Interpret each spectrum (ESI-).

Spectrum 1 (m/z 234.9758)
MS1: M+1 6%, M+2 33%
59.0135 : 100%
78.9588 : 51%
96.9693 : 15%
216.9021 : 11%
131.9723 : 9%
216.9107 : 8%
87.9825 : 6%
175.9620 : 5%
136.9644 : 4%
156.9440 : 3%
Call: Ranked ion formulas (unconfirmed): C6H4ClN2O6- (70% of fragment height); C5H4N2O7P- (75% of fragment height). Low-mass fragments fit 59.0135 C2H3O2-. Observed at 9.4 min. CE 35.

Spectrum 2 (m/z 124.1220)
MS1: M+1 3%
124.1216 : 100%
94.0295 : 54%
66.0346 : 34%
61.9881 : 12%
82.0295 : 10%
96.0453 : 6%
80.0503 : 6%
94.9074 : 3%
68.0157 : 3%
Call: Not annotated. Observed at 9.2 min. CE 35.

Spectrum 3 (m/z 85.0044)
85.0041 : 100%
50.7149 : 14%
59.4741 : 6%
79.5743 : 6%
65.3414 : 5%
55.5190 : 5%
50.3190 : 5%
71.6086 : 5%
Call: Ion formula C2HN2O2-; adduct and structure open. A better scan would help confirm this. Observed at 9.5 min. CE 35.

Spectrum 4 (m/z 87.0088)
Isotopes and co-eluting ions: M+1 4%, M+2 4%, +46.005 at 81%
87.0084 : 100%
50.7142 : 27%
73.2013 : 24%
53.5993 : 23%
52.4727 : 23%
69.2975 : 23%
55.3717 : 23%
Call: Ion formula C3H3O3-; adduct and structure open. A better scan would help confirm this. Observed at 9.5 min. CE 35.

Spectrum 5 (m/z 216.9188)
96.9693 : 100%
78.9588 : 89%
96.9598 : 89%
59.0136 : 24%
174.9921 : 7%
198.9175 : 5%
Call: Likely inorganic or metal-containing ion. Estimated probability 0.80. The spectrum may be mixed. Observed at 9.3 min. CE 35.

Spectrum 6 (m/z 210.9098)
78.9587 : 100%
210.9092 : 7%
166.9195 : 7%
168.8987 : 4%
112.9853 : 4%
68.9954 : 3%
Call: Likely inorganic or metal-containing ion. Estimated probability 0.80. Observed at 9.6 min. CE 35.

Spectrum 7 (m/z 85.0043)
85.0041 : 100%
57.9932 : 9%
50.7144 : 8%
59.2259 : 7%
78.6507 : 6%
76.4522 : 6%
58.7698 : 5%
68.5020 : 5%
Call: Ion formula C2HN2O2-; adduct and structure open. A better scan would help confirm this. Observed at 9.6 min. CE 35.

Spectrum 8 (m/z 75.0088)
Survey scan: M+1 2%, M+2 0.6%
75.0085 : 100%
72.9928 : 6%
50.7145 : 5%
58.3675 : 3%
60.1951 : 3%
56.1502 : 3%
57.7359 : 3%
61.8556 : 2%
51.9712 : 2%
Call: Ion formula C2H3O3-; adduct and structure open. A better scan would help confirm this. Observed at 9.6 min. CE 35.

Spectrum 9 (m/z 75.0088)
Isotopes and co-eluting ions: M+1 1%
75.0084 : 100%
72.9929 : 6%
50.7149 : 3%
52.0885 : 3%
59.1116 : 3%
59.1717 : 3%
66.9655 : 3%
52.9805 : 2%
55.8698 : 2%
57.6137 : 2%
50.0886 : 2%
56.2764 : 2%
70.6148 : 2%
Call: Ion C2H3O3-, likely [M-H]- of C2H4O3; structure open. Observed at 9.3 min. CE 35.

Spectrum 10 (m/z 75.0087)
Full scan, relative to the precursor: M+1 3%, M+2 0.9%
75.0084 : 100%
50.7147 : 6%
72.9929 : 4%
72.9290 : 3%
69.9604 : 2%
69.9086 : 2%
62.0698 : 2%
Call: Ion formula C2H3O3-; adduct and structure open. May be an in-source fragment. Observed at 9.3 min. CE 35.

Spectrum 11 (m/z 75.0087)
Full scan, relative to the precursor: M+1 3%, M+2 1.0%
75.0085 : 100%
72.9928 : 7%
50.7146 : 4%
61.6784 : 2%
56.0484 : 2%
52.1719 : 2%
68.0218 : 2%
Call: Ion C2H3O3-, likely [M-H]- of C2H4O3; structure open. Observed at 9.5 min. CE 35.

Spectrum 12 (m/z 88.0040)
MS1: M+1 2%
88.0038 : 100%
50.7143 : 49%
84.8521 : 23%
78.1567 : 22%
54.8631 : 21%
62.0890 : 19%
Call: Best ion formula, uncertain: C2H2NO3-. A better scan would help confirm this. Observed at 9.5 min. CE 35.

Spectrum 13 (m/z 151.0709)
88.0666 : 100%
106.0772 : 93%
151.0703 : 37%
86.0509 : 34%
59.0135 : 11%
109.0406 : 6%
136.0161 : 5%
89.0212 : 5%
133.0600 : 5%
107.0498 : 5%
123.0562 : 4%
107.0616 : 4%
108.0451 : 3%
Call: Low-mass fragments fit 59.0135 C2H3O2-. Observed at 9.3 min. CE 35.

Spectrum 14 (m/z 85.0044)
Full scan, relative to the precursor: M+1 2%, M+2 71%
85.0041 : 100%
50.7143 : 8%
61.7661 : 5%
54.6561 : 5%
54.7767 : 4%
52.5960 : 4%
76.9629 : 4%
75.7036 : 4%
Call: Ion formula C2HN2O2-; adduct and structure open. A better scan would help confirm this. Observed at 9.2 min. CE 35.

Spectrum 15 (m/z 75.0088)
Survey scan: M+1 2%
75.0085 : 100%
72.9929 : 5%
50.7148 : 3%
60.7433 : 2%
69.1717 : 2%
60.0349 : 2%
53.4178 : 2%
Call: Ion formula C2H3O3-; adduct and structure open. A better scan would help confirm this. Observed at 9.4 min. CE 35.

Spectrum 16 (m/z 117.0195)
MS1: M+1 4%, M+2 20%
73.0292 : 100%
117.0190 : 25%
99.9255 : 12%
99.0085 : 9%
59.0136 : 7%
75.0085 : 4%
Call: Tentatively Succinic acid, O=C(O)CCC(=O)O (C4H6O4, [M-H]-). Estimated probability 0.63. Observed at 9.4 min. CE 35.
Structure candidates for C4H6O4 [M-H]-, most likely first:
- Succinic acid, O=C(O)CCC(=O)O 0.63
- something else 0.37
Peaks:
- m/z 59.0136 C2H3O2- (loss of C2H2O2)
- m/z 73.0292 C3H5O2- (loss of CO2)
- m/z 75.0085 C2H3O3- (loss of C2H2O)
- m/z 99.0085 C4H3O3- (loss of H2O)
- m/z 117.0190 C4H5O4- (precursor)

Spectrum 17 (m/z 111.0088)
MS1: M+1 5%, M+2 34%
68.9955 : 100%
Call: Ion formula C5H3O3-; adduct and structure open. A better scan would help confirm this. Some main peaks are unassigned, so the spectrum may be mixed. Observed at 9.5 min. CE 35.

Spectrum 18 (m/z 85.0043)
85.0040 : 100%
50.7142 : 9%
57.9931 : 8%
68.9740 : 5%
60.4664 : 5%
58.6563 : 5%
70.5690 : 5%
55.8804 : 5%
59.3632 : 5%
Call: Ion C2HN2O2-, likely [M-H]- of C2H2N2O2; structure open. Observed at 9.4 min. CE 35.

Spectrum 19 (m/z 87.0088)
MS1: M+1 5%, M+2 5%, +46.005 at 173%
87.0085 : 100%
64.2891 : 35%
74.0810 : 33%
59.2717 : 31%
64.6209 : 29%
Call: Ion formula C3H3O3-; adduct and structure open. A better scan would help confirm this. Observed at 9.4 min. CE 35.

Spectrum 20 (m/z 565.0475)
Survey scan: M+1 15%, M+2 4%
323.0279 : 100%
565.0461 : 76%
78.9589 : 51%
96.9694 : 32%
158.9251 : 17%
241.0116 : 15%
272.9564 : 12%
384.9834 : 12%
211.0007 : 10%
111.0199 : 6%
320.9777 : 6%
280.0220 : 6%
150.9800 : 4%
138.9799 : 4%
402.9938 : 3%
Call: Ion C15H23N2O17P2-, likely [M-H]- of C15H24N2O17P2; structure open. Estimated probability 1.00. Observed at 9.3 min. CE 35.
Structure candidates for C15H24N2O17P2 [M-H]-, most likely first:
- Uridine diphosphate glucose, O=c1nc(O)ccn1C1OC(COP(=O)(O)OP(=O)(O)OC2OC(CO)C(O)C(O)C2O)C(O)C1O 0.30
- something else 0.70
Peaks:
- m/z 78.9589 O3P-
- m/z 96.9694 H2O4P-
- m/z 111.0199 C4H3N2O2-
- m/z 138.9799 C2H4O5P-
- m/z 150.9800 C3H4O5P-
- m/z 211.0007 C5H8O7P-
- m/z 241.0116 C6H10O8P-
- m/z 272.9564 C5H7O9P2-
- m/z 280.0220 C8H11NO8P-
- m/z 320.9777 C6H11O11P2-
- m/z 323.0279 C9H12N2O9P-
- m/z 384.9834 C9H11N2O11P2- (loss of C6H12O6)
- m/z 565.0461 C15H23N2O17P2- (precursor)

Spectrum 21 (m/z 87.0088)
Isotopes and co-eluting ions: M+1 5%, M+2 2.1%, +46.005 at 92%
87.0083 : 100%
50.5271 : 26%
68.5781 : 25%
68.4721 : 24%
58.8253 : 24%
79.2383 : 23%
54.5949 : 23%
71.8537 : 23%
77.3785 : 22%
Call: Ion formula C3H3O3-; adduct and structure open. A better scan would help confirm this. Some main peaks are unassigned, so the spectrum may be mixed. Observed at 9.6 min. CE 35.

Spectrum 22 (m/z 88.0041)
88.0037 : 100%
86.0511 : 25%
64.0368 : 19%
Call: Best ion formula, uncertain: C2H2NO3-. A better scan would help confirm this. Observed at 9.6 min. CE 35.

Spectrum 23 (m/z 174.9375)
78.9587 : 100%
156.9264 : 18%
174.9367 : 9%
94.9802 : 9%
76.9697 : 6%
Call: Likely inorganic or metal-containing ion. Estimated probability 0.80. The spectrum may be mixed. Observed at 9.3 min. CE 35.

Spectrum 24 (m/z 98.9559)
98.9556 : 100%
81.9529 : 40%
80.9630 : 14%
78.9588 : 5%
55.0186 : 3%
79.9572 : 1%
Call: Likely inorganic or metal-containing ion. Estimated probability 0.80. Observed at 9.3 min. CE 35.

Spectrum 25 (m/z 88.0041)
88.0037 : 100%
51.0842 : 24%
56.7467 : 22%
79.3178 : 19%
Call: Ion formula C2H2NO3-; adduct and structure open. A better scan would help confirm this. Observed at 9.3 min. CE 35.

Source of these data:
Source: Homo sapiens
MS platform: Thermo Orbitrap Fusion Lumos Tribrid
Sample: clinical group: leukemia; material: pre-infusion CD19 CAR-T cells; method: HILIC negative mode; outcome: Short term responders; sample source: CAR-T cells
Dataset: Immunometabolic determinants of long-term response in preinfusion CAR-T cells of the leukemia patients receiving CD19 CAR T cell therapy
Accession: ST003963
